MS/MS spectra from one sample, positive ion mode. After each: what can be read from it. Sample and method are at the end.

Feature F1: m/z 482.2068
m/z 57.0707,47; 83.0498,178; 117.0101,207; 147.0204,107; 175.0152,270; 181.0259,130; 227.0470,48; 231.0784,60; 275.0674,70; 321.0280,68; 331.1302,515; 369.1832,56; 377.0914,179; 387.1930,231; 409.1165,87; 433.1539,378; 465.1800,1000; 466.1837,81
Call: Best ion formula, uncertain: C20H38NO8P2+. RT = 2.1 min

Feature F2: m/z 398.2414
m/z 57.0707,17 = C4H9+; 59.0500,90 = C3H7O+; 69.0341,10; 89.0602,33; 101.0966,13 = C6H13O+; 103.0758,18 = C5H11O2+; 115.1121,10; 119.0857,315 = C9H11+; 120.0889,56; 159.1376,29 = C9H19O2+; 380.2702,24; 381.2843,43; 398.2414,1000 = C21H33N3NaO3+ (precursor)
Call: Ion C21H33N3NaO3+, likely [M+Na]+ of C21H33N3O3; structure open. This ion alone may not settle the call. Confidence 0.74. RT = 2.2 min

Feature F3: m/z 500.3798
m/z 57.0707,210 = C4H9+; 59.0500,1000 = C3H7O+; 86.0971,103; 87.0446,79 = C4H7O2+; 87.0809,83 = C5H11O+; 89.0602,604 = C4H9O2+; 101.0599,65 = C5H9O2+; 101.0965,181 = C6H13O+; 103.0758,243 = C5H11O2+; 115.1120,115 = C7H15O+; 125.1072,78; 133.0860,173 = C6H13O3+; 145.1221,105 = C8H17O2+; 147.1015,65 = C7H15O3+; 159.1380,285 = C9H19O2+; 203.1643,106 = C11H23O3+; 483.3531,164 = C24H51O9+ (loss of NH3); 500.3793,177 = C24H54NO9+ (precursor)
Call: [M+NH4]+ of C24H50O9; a weak lead is CCCCOCCOCCOCCOCCOCCOCCOCCOCCOCCCC or something close to it. Confidence 0.51. RT = 2.2 min.
Possible structures for C24H50O9 [M+NH4]+ (probability): CCCCOCCOCCOCCOCCOCCOCCOCCOCCOCCCC: 28%; CCCCOCCOCCOCC(C)OCC(C)OCC(C)OCC(C)OCCOCCO (in silico): 3%; not listed: 69%

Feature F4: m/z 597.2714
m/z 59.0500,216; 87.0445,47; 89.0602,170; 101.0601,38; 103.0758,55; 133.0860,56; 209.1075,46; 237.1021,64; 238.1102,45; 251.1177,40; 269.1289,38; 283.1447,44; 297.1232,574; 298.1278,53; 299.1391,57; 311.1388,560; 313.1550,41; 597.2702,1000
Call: Best ion formula, uncertain: C34H37N4O6+. RT = 2.2 min

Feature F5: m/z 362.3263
m/z 57.0706,14 = C4H9+; 70.0658,63 = C4H8N+; 84.0811,13; 88.0763,39 = C4H10NO+; 102.0915,19 = C5H12NO+; 132.1020,64 = C6H14NO2+; 146.1173,55 = C7H16NO2+; 212.2381,23 = C14H30N+; 256.2633,130 = C16H34NO+; 300.2895,341; 301.2926,24; 362.3260,1000 = C20H44NO4+ (precursor)
Call: Composition C20H44NO4+; not identified further. Confidence 1.00. RT = 2.2 min

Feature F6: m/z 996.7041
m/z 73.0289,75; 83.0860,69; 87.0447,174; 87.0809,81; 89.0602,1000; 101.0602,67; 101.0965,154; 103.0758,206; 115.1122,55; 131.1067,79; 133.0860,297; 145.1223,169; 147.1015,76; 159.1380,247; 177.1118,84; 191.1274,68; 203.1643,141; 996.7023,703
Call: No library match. No formula scored well. By mass alone: 159.1380 C9H19O2+, 145.1223 C8H17O2+, 133.0860 C6H13O3+, 131.1067 C7H15O2+, 115.1122 C7H15O+, 103.0758 C5H11O2+, 101.0965 C6H13O+, 101.0602 C5H9O2+, 89.0602 C4H9O2+, 87.0809 C5H11O+, 87.0447 C4H7O2+, 83.0860 C6H11+, 73.0289 C3H5O2+. Possible markers: 133.0860 (polyethylene glycol unit), 89.0602 (polyethylene glycol unit). RT = 2.2 min

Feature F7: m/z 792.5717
m/z 57.0706,170 = C4H9+; 59.0499,1000 = C3H7O+; 73.0291,122 = C3H5O2+; 85.0653,69 = C5H9O+; 87.0447,177 = C4H7O2+; 87.0809,107 = C5H11O+; 89.0602,895 = C4H9O2+; 101.0601,142 = C5H9O2+; 101.0965,125 = C6H13O+; 103.0759,286 = C5H11O2+; 115.1119,109 = C7H15O+; 133.0858,362 = C6H13O3+; 147.1013,134 = C7H15O3+; 159.1378,211 = C9H19O2+; 177.1116,72; 597.2690,116; 598.2750,92; 792.5649,222 = C38H82NO15+ (precursor)
Call: Best ion formula, uncertain: C38H82NO15+. Confidence 0.76. RT = 2.2 min

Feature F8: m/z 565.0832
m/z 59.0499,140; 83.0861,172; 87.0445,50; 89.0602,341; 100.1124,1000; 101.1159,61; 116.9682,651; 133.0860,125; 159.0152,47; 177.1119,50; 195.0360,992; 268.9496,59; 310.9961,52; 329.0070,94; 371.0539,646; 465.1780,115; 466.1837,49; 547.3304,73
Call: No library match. No formula scored well. By mass alone: 133.0860 C6H13O3+, 100.1124 C6H14N+, 89.0602 C4H9O2+, 83.0861 C6H11+, 59.0499 C3H7O+. Possible markers: 89.0602 (polyethylene glycol unit). RT = 2.2 min

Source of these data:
Organism or sample type: Homo sapiens
Acquired on: Q-Exactive MS
Study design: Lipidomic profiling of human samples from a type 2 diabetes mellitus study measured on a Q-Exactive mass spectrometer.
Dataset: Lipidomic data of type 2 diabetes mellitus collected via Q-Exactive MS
